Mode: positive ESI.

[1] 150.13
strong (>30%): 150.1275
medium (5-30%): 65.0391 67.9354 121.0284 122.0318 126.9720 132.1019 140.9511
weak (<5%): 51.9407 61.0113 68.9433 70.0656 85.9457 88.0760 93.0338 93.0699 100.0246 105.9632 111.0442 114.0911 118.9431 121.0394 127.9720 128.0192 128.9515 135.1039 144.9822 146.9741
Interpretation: Small ions: 70.0656 C4H8N+, 65.0391 C5H5+. Retention time: 4.2 min.

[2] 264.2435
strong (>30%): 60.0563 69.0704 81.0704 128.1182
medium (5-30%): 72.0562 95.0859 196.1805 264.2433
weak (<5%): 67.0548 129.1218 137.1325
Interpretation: Small ions: 128.1182 C6H14N3+, 95.0859 C7H11+, 81.0704 C6H9+, 72.0562 C2H6N3+, 69.0704 C5H9+. Retention time: 4.3 min.

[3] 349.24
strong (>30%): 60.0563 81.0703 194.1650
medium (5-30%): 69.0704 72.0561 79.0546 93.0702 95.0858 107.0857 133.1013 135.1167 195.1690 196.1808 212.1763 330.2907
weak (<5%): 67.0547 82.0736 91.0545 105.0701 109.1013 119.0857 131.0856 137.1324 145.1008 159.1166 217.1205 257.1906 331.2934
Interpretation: Small ions: 107.0857 C8H11+, 95.0858 C7H11+, 93.0702 C7H9+, 81.0703 C6H9+, 79.0546 C6H7+, 72.0561 C2H6N3+, 69.0704 C5H9+. Retention time: 4.3 min.

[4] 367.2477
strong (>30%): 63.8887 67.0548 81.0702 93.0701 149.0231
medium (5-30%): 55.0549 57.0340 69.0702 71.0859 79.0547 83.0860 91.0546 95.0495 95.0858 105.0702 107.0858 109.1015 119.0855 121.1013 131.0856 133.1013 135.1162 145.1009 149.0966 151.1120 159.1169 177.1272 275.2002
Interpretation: Small ions: 159.1169 C12H15+, 151.1120 C10H15O+, 149.0966 C10H13O+, 149.0231 C8H5O3+, 145.1009 C11H13+, 131.0856 C10H11+, 119.0855 C9H11+, 109.1015 C8H13+, 107.0858 C8H11+, 105.0702 C8H9+, 95.0858 C7H11+, 95.0495 C6H7O+, 93.0701 C7H9+, 91.0546 C7H7+, 83.0860 C6H11+, 81.0702 C6H9+, 79.0547 C6H7+, 71.0859 C5H11+, 69.0702 C5H9+, 67.0548 C5H7+, 57.0340 C3H5O+. Often a marker: 149.0231 (phthalate), 91.0546 (benzyl or tropylium); isomers are possible. Retention time: 4.2 min.

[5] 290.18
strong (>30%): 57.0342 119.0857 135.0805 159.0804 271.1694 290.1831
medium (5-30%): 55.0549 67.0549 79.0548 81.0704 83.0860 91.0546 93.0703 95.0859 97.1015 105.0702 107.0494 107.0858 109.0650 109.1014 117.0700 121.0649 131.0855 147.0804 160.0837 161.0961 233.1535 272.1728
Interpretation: Small ions: 109.1014 C8H13+, 97.1015 C7H13+, 95.0859 C7H11+, 83.0860 C6H11+, 81.0704 C6H9+, 79.0548 C6H7+, 67.0549 C5H7+. Retention time: 4.3 min.

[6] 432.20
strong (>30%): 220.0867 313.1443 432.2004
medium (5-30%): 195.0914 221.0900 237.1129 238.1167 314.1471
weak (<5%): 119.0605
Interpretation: Tentatively 2-N,2-N,4-N,6-N-tetraphenyl-1,3,5-triazine-2,4,6-triamine, c1ccc(Nc2nc(Nc3ccccc3)nc(N(c3ccccc3)c3ccccc3)n2)cc1 (C27H22N6, [M+H]+). The selected precursor is its M+1 isotope peak. Retention time: 4.3 min.

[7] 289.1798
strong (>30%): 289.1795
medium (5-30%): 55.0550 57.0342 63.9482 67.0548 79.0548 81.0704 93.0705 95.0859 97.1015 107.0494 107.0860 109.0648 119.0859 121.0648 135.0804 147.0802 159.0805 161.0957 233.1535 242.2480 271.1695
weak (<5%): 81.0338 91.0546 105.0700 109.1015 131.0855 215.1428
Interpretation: Small ions: 147.0802 C10H11O+, 135.0804 C9H11O+, 131.0855 C10H11+, 121.0648 C8H9O+, 119.0859 C9H11+, 109.1015 C8H13+, 109.0648 C7H9O+, 107.0860 C8H11+, 107.0494 C7H7O+, 105.0700 C8H9+, 97.1015 C7H13+, 95.0859 C7H11+, 93.0705 C7H9+, 91.0546 C7H7+, 81.0704 C6H9+, 81.0338 C5H5O+, 79.0548 C6H7+, 67.0548 C5H7+. Often a marker: 91.0546 (benzyl or tropylium); isomers are possible. Retention time: 4.3 min.

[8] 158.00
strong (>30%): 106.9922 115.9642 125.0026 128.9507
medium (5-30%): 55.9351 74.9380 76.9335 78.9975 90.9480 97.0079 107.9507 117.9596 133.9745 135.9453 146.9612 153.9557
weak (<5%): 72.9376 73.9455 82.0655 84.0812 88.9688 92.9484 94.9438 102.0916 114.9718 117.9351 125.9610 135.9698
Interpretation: Reads as inorganic or metal-containing ion. Retention time: 4.3 min.

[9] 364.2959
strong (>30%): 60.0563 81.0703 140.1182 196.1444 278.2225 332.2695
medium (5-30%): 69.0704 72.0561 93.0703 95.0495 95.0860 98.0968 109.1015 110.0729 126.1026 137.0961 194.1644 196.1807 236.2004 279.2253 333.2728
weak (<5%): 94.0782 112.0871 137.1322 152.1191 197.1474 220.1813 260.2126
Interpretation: Small ions: 140.1182 C7H14N3+, 137.0961 C9H13O+, 126.1026 C6H12N3+, 109.1015 C8H13+, 98.0968 C6H12N+, 95.0860 C7H11+, 95.0495 C6H7O+, 93.0703 C7H9+, 81.0703 C6H9+, 72.0561 C2H6N3+, 69.0704 C5H9+. Retention time: 4.4 min.

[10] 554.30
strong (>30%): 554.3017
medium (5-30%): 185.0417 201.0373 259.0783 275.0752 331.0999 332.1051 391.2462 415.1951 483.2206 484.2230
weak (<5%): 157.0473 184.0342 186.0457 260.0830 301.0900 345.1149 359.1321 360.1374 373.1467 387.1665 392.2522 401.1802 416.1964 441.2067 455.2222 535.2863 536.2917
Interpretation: A weak lead: MGMG 18:3;O, C27H46O10, [M+Na]+. The selected precursor is its M+1 isotope peak. Retention time: 4.4 min.

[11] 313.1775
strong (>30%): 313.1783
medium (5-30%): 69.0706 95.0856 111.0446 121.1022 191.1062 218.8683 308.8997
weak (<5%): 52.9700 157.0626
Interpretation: Small ions: 111.0446 C6H7O2+, 95.0856 C7H11+. Retention time: 4.4 min.

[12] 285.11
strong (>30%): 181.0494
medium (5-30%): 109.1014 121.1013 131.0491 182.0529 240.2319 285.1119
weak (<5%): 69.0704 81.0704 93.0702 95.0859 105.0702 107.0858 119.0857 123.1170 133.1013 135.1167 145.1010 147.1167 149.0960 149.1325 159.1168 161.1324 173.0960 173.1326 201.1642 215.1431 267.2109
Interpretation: Small ions: 109.1014 C8H13+. Retention time: 4.3 min.

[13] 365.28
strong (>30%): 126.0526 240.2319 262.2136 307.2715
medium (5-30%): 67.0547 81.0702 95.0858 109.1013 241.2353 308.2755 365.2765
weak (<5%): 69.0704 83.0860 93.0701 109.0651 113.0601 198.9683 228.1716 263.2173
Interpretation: Small ions: 109.1013 C8H13+, 95.0858 C7H11+, 81.0702 C6H9+, 67.0547 C5H7+. Retention time: 4.3 min.

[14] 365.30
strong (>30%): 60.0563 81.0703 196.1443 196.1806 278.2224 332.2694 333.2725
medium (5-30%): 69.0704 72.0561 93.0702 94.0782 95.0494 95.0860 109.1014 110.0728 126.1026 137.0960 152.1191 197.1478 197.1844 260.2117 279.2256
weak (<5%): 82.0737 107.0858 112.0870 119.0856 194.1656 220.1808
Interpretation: Small ions: 137.0960 C9H13O+, 126.1026 C6H12N3+, 109.1014 C8H13+, 95.0860 C7H11+, 95.0494 C6H7O+, 93.0702 C7H9+, 81.0703 C6H9+, 72.0561 C2H6N3+, 69.0704 C5H9+. Retention time: 4.3 min.

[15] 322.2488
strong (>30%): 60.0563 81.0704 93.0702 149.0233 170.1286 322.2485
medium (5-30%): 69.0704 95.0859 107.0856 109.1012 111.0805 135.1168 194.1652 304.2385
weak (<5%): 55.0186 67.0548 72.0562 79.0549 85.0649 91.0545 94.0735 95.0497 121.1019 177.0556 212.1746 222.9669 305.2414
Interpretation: Small ions: 170.1286 C8H16N3O+, 111.0805 C7H11O+, 109.1012 C8H13+, 107.0856 C8H11+, 95.0859 C7H11+, 93.0702 C7H9+, 81.0704 C6H9+, 69.0704 C5H9+. Retention time: 4.2 min.

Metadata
Organism or sample type: Euphorbiaceae
Mass spectrometer: Q-Exactive Plus
Preparation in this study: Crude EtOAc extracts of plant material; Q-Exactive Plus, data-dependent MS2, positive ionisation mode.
Material: plant crude extract
Method: Q-Exactive Plus, ddMS2, positive mode
Setting: New Caledonia
Extract: ethyl acetate
Dataset: New Caledonian Euphorbiaceae part1
